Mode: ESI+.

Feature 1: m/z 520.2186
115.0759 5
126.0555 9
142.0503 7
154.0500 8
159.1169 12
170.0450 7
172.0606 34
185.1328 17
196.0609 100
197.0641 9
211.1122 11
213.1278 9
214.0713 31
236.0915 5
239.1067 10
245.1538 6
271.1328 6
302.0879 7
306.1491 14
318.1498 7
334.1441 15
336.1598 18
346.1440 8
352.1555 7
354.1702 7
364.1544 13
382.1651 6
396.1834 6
C26H34NO10+; most likely C26H33NO10 as [M+H]+. No structure assigned. It comes off at 7.9 min.
Peak assignments: 115.0759 C6H11O2+; 126.0555 C6H8NO2+; 142.0503 C6H8NO3+; 154.0500 C7H8NO3+; 159.1169 C12H15+; 170.0450 C7H8NO4+; 172.0606 C7H10NO4+; 185.1328 C14H17+; 196.0609 C9H10NO4+; 211.1122 C15H15O+; 213.1278 C15H17O+; 214.0713 C9H12NO5+; 239.1067 C16H15O2+; 245.1538 C16H21O2+; 271.1328 C17H19O3+; 302.0879 C12H16NO8+; 306.1491 C20H20NO2+; 336.1598 C21H22NO3+; 352.1555 C21H22NO4+; 354.1702 C21H24NO4+; 364.1544 C19H24O7+•; 382.1651 C22H24NO5+; 396.1834 C23H26NO5+

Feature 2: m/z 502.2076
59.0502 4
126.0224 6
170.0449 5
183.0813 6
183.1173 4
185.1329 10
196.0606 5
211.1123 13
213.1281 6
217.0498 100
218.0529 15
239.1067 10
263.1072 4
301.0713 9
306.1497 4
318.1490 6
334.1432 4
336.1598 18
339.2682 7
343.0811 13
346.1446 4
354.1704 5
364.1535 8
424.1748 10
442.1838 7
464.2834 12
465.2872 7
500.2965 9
Ion formula probably C26H32NO9+. Another ion of the same compound would help confirm this. It comes off at 7.8 min.
Peak assignments: 59.0502 C3H7O+; 170.0449 C7H8NO4+; 183.0813 C13H11O+; 183.1173 C14H15+; 185.1329 C14H17+; 196.0606 C9H10NO4+; 211.1123 C15H15O+; 213.1281 C15H17O+; 217.0498 C12H9O4+; 239.1067 C16H15O2+; 263.1072 C18H15O2+; 301.0713 C16H13O6+; 306.1497 C20H20NO2+; 318.1490 C21H20NO2+; 336.1598 C21H22NO3+; 343.0811 C18H15O7+; 354.1704 C21H24NO4+

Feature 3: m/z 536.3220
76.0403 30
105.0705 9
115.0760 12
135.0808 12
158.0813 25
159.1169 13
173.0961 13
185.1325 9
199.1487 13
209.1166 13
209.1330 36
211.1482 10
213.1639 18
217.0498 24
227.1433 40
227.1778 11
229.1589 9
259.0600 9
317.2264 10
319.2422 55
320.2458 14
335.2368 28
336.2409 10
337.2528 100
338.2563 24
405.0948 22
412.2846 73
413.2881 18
Small ions: 159.1169 C12H15+, 135.0808 C9H11O+, 115.0760 C6H11O2+, 105.0705 C8H9+. No confident formula. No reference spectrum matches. It comes off at 7.9 min.

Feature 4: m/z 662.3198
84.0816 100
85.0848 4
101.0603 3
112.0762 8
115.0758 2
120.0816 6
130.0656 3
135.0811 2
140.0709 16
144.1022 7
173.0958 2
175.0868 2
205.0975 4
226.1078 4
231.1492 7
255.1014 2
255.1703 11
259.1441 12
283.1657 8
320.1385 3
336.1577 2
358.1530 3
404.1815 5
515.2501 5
Ion formula probably C35H44N5O8+. Likely class: Carboxylic acids and derivatives. It comes off at 7.9 min.
Peak assignments: 84.0816 C5H10N+; 112.0762 C6H10NO+; 120.0816 C8H10N+; 140.0709 C7H10NO2+; 144.1022 C7H14NO2+; 231.1492 C14H19N2O+; 259.1441 C15H19N2O2+; 283.1657 C14H23N2O4+; 404.1815 C20H26N3O6+; 515.2501 C26H35N4O7+

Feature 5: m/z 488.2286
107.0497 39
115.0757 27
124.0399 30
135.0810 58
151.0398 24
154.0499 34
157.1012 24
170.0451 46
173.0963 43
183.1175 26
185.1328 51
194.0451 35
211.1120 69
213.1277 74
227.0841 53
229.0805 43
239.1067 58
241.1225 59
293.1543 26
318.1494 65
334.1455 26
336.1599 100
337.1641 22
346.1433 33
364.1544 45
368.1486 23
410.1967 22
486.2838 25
Ion formula probably C26H34NO8+. Another ion of the same compound would help confirm this. It comes off at 7.8 min.
Peak assignments: 107.0497 C7H7O+; 115.0757 C6H11O2+; 124.0399 C6H6NO2+; 135.0810 C9H11O+; 151.0398 C8H7O3+; 154.0499 C7H8NO3+; 157.1012 C12H13+; 170.0451 C7H8NO4+; 173.0963 C12H13O+; 183.1175 C14H15+; 185.1328 C14H17+; 194.0451 C9H8NO4+; 211.1120 C15H15O+; 213.1277 C15H17O+; 239.1067 C16H15O2+; 241.1225 C16H17O2+; 293.1543 C20H21O2+; 336.1599 C21H22NO3+; 346.1433 C19H22O6+•; 364.1544 C19H24O7+•; 368.1486 C18H24O8+•; 410.1967 C24H28NO5+ loss of C2H6O3

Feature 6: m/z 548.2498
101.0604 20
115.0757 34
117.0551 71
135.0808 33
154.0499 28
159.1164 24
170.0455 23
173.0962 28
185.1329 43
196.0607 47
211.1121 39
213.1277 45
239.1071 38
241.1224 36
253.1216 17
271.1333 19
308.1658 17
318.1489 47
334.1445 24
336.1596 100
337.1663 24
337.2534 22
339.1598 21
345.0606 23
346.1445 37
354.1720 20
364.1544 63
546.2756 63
Small ions: 135.0808 C9H11O+, 117.0551 C5H9O3+, 115.0757 C6H11O2+, 101.0604 C5H9O2+. No confident formula. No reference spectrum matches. It comes off at 7.9 min.

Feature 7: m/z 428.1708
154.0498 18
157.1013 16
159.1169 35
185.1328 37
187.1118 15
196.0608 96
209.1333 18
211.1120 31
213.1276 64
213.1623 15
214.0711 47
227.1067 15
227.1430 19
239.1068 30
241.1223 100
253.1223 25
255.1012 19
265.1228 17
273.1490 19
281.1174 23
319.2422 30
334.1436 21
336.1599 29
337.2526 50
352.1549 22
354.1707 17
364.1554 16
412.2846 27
Neutral losses: CH2O2 + H2O to 364.1554. Candidate ion formulas, none certain: C23H26NO7+ 0.75. The first would be C23H25NO7 as [M+H]+. Under C23H26NO7+: assigned ions: 364.1554 C22H22NO4+, 354.1707 C21H24NO4+, 352.1549 C21H22NO4+, 336.1599 C21H22NO3+, 334.1436 C21H20NO3+, 281.1174 C18H17O3+, 273.1490 C17H21O3+, 265.1228 C18H17O2+, 253.1223 C17H17O2+, 241.1223 C16H17O2+, 239.1068 C16H15O2+, 227.1430 C16H19O+, 227.1067 C15H15O2+, 214.0711 C9H12NO5+, 213.1276 C15H17O+, 211.1120 C15H15O+, 209.1333 C16H17+, 196.0608 C9H10NO4+, 187.1118 C13H15O+, 185.1328 C14H17+, 159.1169 C12H15+, 157.1013 C12H13+, 154.0498 C7H8NO3+. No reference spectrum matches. It comes off at 7.9 min.

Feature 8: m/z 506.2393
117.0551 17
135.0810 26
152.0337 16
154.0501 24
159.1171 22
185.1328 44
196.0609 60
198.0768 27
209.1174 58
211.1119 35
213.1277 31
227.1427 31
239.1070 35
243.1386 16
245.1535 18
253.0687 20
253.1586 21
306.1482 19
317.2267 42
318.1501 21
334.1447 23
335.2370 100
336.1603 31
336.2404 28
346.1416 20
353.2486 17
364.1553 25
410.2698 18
C26H36NO9+; most likely C26H35NO9 as [M+H]+. No structure assigned. It comes off at 7.8 min.
Peak assignments: 117.0551 C5H9O3+; 135.0810 C9H11O+; 154.0501 C7H8NO3+; 159.1171 C12H15+; 185.1328 C14H17+; 196.0609 C9H10NO4+; 198.0768 C9H12NO4+; 209.1174 C12H17O3+; 211.1119 C15H15O+; 213.1277 C15H17O+; 239.1070 C16H15O2+; 243.1386 C16H19O2+; 245.1535 C16H21O2+; 253.1586 C18H21O+; 306.1482 C17H22O5+•; 317.2267 C24H29+; 335.2370 C24H31O+; 346.1416 C19H22O6+•; 353.2486 C24H33O2+

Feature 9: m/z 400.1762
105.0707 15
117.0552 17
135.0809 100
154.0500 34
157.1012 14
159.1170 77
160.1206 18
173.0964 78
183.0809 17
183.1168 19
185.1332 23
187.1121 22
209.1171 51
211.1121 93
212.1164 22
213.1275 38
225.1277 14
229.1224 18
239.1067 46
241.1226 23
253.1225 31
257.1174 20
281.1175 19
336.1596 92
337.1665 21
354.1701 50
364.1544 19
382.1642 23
Ion formula probably C22H26NO6+. Another ion of the same compound would help confirm this. It comes off at 7.9 min.
Peak assignments: 105.0707 C8H9+; 117.0552 C5H9O3+; 135.0809 C9H11O+; 154.0500 C7H8NO3+; 157.1012 C12H13+; 159.1170 C12H15+; 173.0964 C12H13O+; 183.0809 C13H11O+; 183.1168 C14H15+; 185.1332 C14H17+; 187.1121 C13H15O+; 209.1171 C12H17O3+; 211.1121 C15H15O+; 213.1275 C15H17O+; 225.1277 C16H17O+; 229.1224 C15H17O2+; 239.1067 C16H15O2+; 241.1226 C16H17O2+; 253.1225 C17H17O2+; 257.1174 C16H17O3+; 281.1175 C18H17O3+; 336.1596 C21H22NO3+ loss of CH2O2 + H2O; 354.1701 C21H24NO4+ loss of CH2O2; 364.1544 C22H22NO4+ loss of 2 H2O

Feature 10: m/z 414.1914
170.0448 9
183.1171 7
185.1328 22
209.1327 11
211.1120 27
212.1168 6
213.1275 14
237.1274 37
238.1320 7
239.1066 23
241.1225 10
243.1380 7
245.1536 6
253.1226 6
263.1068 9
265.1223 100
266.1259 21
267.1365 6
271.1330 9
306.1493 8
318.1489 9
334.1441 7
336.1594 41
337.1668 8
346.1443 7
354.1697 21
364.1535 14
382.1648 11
C23H28NO6+; most likely C23H27NO6 as [M+H]+. No structure assigned. It comes off at 7.8 min.
Peak assignments: 170.0448 C7H8NO4+; 183.1171 C14H15+; 185.1328 C14H17+; 209.1327 C16H17+; 211.1120 C15H15O+; 213.1275 C15H17O+; 237.1274 C17H17O+; 239.1066 C16H15O2+; 241.1225 C16H17O2+; 243.1380 C16H19O2+; 245.1536 C16H21O2+; 253.1226 C17H17O2+; 263.1068 C18H15O2+; 265.1223 C18H17O2+; 271.1330 C17H19O3+; 306.1493 C20H20NO2+; 318.1489 C21H20NO2+ loss of C2H8O4; 334.1441 C21H20NO3+ loss of C2H8O3; 336.1594 C21H22NO3+ loss of C2H6O3; 337.1668 C18H25O6+ loss of C5H3N; 346.1443 C22H20NO3+ loss of CH8O3; 382.1648 C22H24NO5+ loss of CH4O

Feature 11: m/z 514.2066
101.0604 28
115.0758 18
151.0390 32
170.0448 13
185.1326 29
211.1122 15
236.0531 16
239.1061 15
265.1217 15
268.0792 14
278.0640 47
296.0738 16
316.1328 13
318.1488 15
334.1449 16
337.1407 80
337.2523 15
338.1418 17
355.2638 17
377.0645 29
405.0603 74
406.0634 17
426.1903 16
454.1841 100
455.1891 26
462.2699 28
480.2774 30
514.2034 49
Neutral losses: C6H12O6 to 334.1449. Small ions: 115.0758 C6H11O2+, 101.0604 C5H9O2+. No confident formula. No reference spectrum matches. It comes off at 7.9 min.

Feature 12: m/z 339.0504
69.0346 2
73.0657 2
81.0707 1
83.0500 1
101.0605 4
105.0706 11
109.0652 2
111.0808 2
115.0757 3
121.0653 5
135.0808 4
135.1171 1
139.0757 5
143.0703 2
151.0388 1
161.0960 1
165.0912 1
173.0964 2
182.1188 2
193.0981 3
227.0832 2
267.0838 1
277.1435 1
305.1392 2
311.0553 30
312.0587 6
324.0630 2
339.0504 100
Small ions: 135.0808 C9H11O+, 121.0653 C8H9O+, 115.0757 C6H11O2+, 111.0808 C7H11O+, 109.0652 C7H9O+, 105.0706 C8H9+, 101.0605 C5H9O2+, 73.0657 C4H9O+. Candidate ion formulas, none certain: C18H11O7+ 0.43. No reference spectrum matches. It comes off at 7.8 min.

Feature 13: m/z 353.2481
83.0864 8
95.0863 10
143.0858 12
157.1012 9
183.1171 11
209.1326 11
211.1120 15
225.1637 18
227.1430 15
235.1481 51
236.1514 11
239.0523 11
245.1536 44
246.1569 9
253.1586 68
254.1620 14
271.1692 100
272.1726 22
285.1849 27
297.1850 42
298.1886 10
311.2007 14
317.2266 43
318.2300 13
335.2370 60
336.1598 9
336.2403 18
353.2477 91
The ion is C24H33O2+. A better scan would help confirm this. It comes off at 7.9 min.
Peak assignments: 83.0864 C6H11+; 95.0863 C7H11+; 143.0858 C11H11+; 157.1012 C12H13+; 183.1171 C14H15+; 209.1326 C16H17+; 211.1120 C15H15O+; 225.1637 C17H21+; 227.1430 C16H19O+; 235.1481 C18H19+; 245.1536 C16H21O2+; 253.1586 C18H21O+; 271.1692 C18H23O2+ loss of C6H10; 285.1849 C19H25O2+ loss of C5H8; 297.1850 C20H25O2+ loss of C4H8; 311.2007 C21H27O2+ loss of C3H6; 317.2266 C24H29+ loss of 2 H2O; 335.2370 C24H31O+ loss of H2O; 353.2477 precursor

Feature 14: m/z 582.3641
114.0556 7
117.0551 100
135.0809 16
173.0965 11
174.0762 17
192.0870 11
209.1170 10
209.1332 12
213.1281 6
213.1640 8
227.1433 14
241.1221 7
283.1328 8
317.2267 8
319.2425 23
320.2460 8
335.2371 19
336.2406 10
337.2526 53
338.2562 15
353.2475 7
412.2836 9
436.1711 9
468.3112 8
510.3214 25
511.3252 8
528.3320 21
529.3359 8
Ion formula probably C31H52NO9+. It comes off at 7.9 min.
Peak assignments: 114.0556 C5H8NO2+; 117.0551 C5H9O3+; 135.0809 C9H11O+; 173.0965 C12H13O+; 174.0762 C7H12NO4+; 192.0870 C7H14NO5+; 209.1332 C16H17+; 213.1281 C15H17O+; 213.1640 C16H21+; 227.1433 C16H19O+; 283.1328 C18H19O3+; 317.2267 C24H29+; 319.2425 C24H31+; 336.2406 C16H34NO6+; 468.3112 C29H42NO4+; 510.3214 C31H44NO5+ loss of H8O4; 528.3320 C31H46NO6+ loss of 3 H2O

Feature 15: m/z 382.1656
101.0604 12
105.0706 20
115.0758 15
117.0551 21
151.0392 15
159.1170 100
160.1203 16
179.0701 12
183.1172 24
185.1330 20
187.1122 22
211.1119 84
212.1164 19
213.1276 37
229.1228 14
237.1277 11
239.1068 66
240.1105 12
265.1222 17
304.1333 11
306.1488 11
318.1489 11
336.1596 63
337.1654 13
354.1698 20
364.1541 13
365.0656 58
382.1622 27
Ion formula probably C22H24NO5+. It comes off at 7.9 min.
Peak assignments: 101.0604 C5H9O2+; 105.0706 C8H9+; 115.0758 C6H11O2+; 117.0551 C5H9O3+; 151.0392 C8H7O3+; 159.1170 C12H15+; 179.0701 C10H11O3+; 183.1172 C14H15+; 185.1330 C14H17+; 187.1122 C13H15O+; 211.1119 C15H15O+; 213.1276 C15H17O+; 229.1228 C15H17O2+; 237.1277 C17H17O+; 239.1068 C16H15O2+; 265.1222 C18H17O2+; 304.1333 C20H18NO2+ loss of C2H6O3; 306.1488 C20H20NO2+ loss of C2H4O3; 318.1489 C21H20NO2+ loss of CH2O2 + H2O; 336.1596 C21H22NO3+ loss of CH2O2; 354.1698 C21H24NO4+ loss of CO; 364.1541 C22H22NO4+ loss of H2O; 382.1622 precursor

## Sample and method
Organism or sample type: Fusarium fujikuroi
Instrument: Q Exactive
Medium: low-nitrogen ICI medium (6 mM NH4NO3)
Material: culture extract
Treatment: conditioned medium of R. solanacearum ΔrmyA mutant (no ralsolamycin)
Title: Fusarium
Repository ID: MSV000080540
